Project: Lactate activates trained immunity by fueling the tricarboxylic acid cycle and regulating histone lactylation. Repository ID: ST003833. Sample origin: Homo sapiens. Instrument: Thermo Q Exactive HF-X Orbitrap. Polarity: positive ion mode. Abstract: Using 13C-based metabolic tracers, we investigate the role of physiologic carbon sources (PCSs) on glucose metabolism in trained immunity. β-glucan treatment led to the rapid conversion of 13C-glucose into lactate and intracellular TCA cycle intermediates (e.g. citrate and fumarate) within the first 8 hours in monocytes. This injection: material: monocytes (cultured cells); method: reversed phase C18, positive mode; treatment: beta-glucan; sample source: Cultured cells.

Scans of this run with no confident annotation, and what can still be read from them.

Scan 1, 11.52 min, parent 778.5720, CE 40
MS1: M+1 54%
184.073;1.000 86.096;0.214 [C5H12N+] 125.000;0.162 60.081;0.038 778.574;0.034 [C45H81NO7P+ precursor] 98.984;0.031 303.759;0.029 71.073;0.022 104.107;0.022
Identity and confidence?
Tentative composition C45H81NO7P+. (p = 0.81)

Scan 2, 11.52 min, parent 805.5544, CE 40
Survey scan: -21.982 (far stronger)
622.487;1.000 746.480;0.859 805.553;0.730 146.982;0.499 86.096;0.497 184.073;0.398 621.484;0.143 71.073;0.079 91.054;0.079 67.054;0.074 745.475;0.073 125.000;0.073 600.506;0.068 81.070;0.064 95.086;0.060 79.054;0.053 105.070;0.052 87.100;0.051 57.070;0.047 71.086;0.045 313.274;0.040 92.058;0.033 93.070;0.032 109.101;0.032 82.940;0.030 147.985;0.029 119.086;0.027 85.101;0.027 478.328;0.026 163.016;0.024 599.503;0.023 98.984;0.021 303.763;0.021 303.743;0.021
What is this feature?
Tentatively the lipid PC 36:4 (C44H80NO8P, [M+Na]+). What was isolated is the M+1 isotope of that ion. (p = 0.56)

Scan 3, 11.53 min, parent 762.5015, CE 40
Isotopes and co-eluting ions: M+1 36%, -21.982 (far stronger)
621.483;1.000 [C39H66NaO4+] 164.008;0.794 [C2H8NNaO4P+] 120.966;0.733 184.073;0.660 762.501;0.464 [C41H74NNaO8P+ precursor] 719.460;0.450 [C39H69NaO8P+ (C2H5N lost)] 303.757;0.404 95.085;0.239 [C7H11+] 86.096;0.158 [C5H12N+] 125.000;0.157 85.101;0.150 [C6H13+] 572.275;0.135 478.948;0.133 79.054;0.131 [C6H7+] 534.277;0.130 185.812;0.127 536.578;0.125 83.013;0.123 [C4H3O2+] 647.426;0.119 98.920;0.118 225.767;0.117 261.096;0.113 85.031;0.111 129.930;0.109 156.137;0.105 [C9H18NO+] 65.890;0.105 142.853;0.102
Which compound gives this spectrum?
Tentative composition C41H74NNaO8P+. Likely class: Glycerophospholipids. (p = 0.75)

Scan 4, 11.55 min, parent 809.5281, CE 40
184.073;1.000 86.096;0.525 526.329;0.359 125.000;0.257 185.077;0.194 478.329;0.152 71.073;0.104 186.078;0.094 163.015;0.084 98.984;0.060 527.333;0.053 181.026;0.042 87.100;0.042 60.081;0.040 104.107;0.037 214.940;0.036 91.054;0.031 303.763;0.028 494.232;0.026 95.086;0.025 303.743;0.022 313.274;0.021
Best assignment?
Likely multiply charged ion. This ion alone may not settle the call. (p = 0.90) The spectrum may be mixed.

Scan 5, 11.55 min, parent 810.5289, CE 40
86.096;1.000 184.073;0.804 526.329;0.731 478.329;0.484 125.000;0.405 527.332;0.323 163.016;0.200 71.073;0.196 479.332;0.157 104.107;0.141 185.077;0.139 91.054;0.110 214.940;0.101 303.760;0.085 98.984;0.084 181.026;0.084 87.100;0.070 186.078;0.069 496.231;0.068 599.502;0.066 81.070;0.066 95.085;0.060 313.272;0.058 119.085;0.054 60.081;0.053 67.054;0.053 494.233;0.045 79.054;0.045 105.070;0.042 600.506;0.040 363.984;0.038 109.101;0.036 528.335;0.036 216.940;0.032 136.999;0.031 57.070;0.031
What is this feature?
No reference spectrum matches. No confident formula. By mass alone: 119.085 C9H11+, 104.107 C5H14NO+, 95.085 C7H11+, 91.054 C7H7+, 86.096 C5H12N+, 81.070 C6H9+, 67.054 C5H7+, 60.081 C3H10N+. The spectrum may be mixed.

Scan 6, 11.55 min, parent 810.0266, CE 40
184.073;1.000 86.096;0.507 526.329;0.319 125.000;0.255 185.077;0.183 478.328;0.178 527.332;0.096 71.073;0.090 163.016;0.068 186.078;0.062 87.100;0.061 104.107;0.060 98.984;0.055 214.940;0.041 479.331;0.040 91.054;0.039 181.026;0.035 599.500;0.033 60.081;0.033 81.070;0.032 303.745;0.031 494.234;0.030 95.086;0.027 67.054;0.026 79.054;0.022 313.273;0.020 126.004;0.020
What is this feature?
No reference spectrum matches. No confident formula. By mass alone: 104.107 C5H14NO+, 86.096 C5H12N+. The spectrum may be mixed.

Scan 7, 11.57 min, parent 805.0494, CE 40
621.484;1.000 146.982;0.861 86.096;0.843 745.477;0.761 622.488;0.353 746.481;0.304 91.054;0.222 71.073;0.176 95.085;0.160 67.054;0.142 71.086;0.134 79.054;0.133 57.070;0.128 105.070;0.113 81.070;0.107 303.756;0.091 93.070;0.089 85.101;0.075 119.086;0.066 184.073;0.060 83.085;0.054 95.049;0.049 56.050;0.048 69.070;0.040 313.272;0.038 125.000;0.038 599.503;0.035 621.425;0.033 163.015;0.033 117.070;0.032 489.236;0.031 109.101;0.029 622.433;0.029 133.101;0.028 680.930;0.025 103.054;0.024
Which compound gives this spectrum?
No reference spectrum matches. No confident formula. By mass alone: 119.086 C9H11+, 105.070 C8H9+, 95.085 C7H11+, 93.070 C7H9+, 91.054 C7H7+, 86.096 C5H12N+, 85.101 C6H13+, 83.085 C6H11+, 81.070 C6H9+, 79.054 C6H7+, 71.086 C5H11+, 67.054 C5H7+, 57.070 C4H9+. Commonly read as 91.054 (benzyl or tropylium), though other structures fit. The spectrum may be mixed.

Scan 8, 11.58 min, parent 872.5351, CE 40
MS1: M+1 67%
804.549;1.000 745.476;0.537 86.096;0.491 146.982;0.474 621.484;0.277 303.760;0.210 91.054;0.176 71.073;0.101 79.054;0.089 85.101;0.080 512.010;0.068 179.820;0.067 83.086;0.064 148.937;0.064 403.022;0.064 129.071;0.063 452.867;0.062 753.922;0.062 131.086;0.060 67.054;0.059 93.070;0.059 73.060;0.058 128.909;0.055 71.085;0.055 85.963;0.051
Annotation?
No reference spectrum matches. No confident formula. By mass alone: 131.086 C10H11+, 129.071 C10H9+, 93.070 C7H9+, 91.054 C7H7+, 86.096 C5H12N+, 85.101 C6H13+, 83.086 C6H11+, 79.054 C6H7+, 71.085 C5H11+, 67.054 C5H7+. Commonly read as 91.054 (benzyl or tropylium), 86.096 (leucine or isoleucine immonium), though other structures fit.

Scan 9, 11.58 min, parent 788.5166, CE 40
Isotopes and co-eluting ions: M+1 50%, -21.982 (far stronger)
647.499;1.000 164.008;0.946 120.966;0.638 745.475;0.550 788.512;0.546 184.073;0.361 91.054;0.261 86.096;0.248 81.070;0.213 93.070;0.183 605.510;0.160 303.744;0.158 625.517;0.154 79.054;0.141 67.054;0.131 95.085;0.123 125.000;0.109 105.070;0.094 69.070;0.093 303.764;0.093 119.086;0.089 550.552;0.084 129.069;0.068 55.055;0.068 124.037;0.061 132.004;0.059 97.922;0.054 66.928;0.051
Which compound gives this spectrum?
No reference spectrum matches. No confident formula. Losses from the precursor: C2H8NO4P to 647.499. By mass alone: 129.069 C10H9+, 119.086 C9H11+, 105.070 C8H9+, 95.085 C7H11+, 93.070 C7H9+, 91.054 C7H7+, 86.096 C5H12N+, 81.070 C6H9+, 79.054 C6H7+, 69.070 C5H9+, 67.054 C5H7+, 55.055 C4H7+. Commonly read as 91.054 (benzyl or tropylium), though other structures fit.

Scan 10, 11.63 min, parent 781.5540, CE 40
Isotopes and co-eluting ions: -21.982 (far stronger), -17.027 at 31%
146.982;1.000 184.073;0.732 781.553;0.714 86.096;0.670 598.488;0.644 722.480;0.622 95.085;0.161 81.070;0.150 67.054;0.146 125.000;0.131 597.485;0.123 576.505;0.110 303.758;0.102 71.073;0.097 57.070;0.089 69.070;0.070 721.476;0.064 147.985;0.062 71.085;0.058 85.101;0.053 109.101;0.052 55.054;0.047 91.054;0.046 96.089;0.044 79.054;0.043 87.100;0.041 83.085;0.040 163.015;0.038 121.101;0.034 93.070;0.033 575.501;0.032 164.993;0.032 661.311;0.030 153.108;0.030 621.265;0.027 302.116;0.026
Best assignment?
Probably PC 34:2, C42H80NO8P, as [M+Na]+. What was isolated is the M+1 isotope of that ion. (p = 0.84)

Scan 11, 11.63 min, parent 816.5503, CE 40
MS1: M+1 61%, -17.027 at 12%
184.073;1.000 675.532;0.884 303.753;0.488 86.096;0.241 [C5H12N+] 91.054;0.221 [C7H7+] 95.086;0.213 [C7H11+] 81.070;0.208 [C6H9+] 67.054;0.172 [C5H7+] 125.000;0.157 93.070;0.147 [C7H9+] 682.889;0.128 790.130;0.122 79.054;0.117 [C6H7+] 403.926;0.111 258.842;0.108 273.066;0.104 [C15H14O3P+] 287.070;0.099 [C19H11O3+] 297.930;0.096 357.170;0.094 [C21H25O5+] 416.756;0.091 146.829;0.086
Identity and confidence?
Tentative composition C47H79NO8P+. Likely class: Glycerophospholipids. (p = 0.81)

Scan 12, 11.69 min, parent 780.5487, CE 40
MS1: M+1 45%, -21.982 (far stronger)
146.982;1.000 [C2H5NaO4P+] 721.477;0.700 [C39H71NaO8P+ (C3H9N lost)] 780.549;0.700 [C42H80NNaO8P+ precursor] 86.096;0.692 [C5H12N+] 597.484;0.676 95.086;0.259 [C7H11+] 81.070;0.221 [C6H9+] 67.054;0.183 [C5H7+] 303.757;0.120 575.502;0.111 57.070;0.102 [C4H9+] 71.073;0.096 109.101;0.091 [C8H13+] 71.085;0.085 [C5H11+] 69.070;0.074 [C5H9+] 184.073;0.072 85.101;0.065 [C6H13+] 79.054;0.064 [C6H7+] 93.070;0.053 [C7H9+] 97.101;0.044 [C7H13+] 125.000;0.040 133.101;0.039 631.051;0.039 634.416;0.038 55.054;0.038 91.054;0.037 163.015;0.035 213.953;0.034 83.085;0.034 586.759;0.033 559.509;0.032 138.831;0.032 267.832;0.031 161.132;0.031 127.921;0.029 116.911;0.028
What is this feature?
C42H80NNaO8P+; most likely C42H80NO8P as [M+Na]+. No structure assigned. (p = 0.89)

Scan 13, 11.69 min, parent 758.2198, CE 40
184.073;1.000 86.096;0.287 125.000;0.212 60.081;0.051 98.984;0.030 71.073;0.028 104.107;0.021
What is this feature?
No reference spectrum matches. No confident formula. By mass alone: 86.096 C5H12N+, 60.081 C3H10N+. The spectrum may be mixed.

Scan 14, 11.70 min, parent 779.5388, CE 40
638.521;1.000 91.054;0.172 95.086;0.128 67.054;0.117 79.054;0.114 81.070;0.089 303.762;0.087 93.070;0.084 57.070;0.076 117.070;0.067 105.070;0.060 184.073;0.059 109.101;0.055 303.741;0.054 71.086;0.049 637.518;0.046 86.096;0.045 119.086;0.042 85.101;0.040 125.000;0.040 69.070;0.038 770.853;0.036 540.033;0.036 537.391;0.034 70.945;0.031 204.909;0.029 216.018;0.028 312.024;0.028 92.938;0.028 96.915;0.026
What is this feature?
Ion formula C44H77NO8P+; adduct and structure open. Likely class: Glycerophospholipids. What was isolated is the M+1 isotope of that ion. (p = 0.97)

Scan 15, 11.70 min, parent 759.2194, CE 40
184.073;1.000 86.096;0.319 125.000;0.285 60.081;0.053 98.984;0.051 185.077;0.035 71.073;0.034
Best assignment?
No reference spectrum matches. No confident formula. By mass alone: 86.096 C5H12N+, 60.081 C3H10N+. The spectrum may be mixed.

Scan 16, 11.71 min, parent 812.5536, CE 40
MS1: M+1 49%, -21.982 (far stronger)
753.481;1.000 [C43H71NaO7P+ (C3H9N lost)] 812.555;0.361 [C46H80NNaO7P+ precursor] 86.096;0.350 [C5H12N+] 146.982;0.346 [C2H5NaO4P+] 629.489;0.278 79.054;0.072 [C6H7+] 67.054;0.070 [C5H7+] 81.069;0.065 [C6H9+] 91.054;0.063 [C7H7+] 71.073;0.061 69.033;0.055 [C4H5O+] 184.073;0.051 69.070;0.045 [C5H9+] 95.086;0.045 [C7H11+] 93.069;0.039 279.268;0.033 97.064;0.031 607.508;0.025 109.101;0.022 185.076;0.022
Which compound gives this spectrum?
Probably PC O-38:7, C46H80NO7P, as [M+Na]+. (p = 0.84)
